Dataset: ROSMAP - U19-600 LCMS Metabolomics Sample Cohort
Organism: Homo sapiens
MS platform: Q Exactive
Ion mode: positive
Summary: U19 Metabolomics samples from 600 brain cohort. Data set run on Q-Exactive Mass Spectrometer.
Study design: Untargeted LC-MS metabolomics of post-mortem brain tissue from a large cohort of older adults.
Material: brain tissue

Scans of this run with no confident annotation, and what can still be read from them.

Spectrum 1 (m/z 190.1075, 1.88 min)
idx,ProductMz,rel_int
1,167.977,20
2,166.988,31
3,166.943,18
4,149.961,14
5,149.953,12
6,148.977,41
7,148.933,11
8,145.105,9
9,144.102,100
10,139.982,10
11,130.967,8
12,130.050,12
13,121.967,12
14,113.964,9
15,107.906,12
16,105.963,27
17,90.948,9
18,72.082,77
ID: Composition C8H16NO4+; not identified further. Much of the strong signal is not assigned to this ion.

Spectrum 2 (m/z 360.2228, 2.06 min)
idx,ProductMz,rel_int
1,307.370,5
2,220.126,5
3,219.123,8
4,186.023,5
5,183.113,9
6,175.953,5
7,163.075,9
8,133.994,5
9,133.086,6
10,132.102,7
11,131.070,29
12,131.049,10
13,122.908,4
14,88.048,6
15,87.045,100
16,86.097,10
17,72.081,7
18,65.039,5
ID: Best ion formula, uncertain: C14H34NO9+. This ion alone may not settle the call. Confidence 0.72.
Fragment ions: m/z 65.039 C5H5+; m/z 72.081 C4H10N+; m/z 86.097 C5H12N+; m/z 87.045 C4H7O2+; m/z 131.049 C9H7O+; m/z 131.070 C6H11O3+; m/z 132.102 C6H14NO2+; m/z 133.086 C6H13O3+; m/z 163.075 C10H11O2+

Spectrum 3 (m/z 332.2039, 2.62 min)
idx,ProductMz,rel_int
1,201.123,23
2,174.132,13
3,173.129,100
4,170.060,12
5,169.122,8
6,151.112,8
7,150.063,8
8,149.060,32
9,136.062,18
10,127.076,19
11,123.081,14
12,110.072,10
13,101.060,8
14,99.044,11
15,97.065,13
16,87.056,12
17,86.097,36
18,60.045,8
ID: By mass alone: 173.129 C8H17N2O2+, 151.112 C10H15O+, 136.062 C5H6N5+, 127.076 C7H11O2+, 123.081 C8H11O+, 110.072 C5H8N3+, 101.060 C5H9O2+, 99.044 C5H7O2+, 97.065 C6H9O+, 87.056 C3H7N2O+, 86.097 C5H12N+. Formula: undetermined. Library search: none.
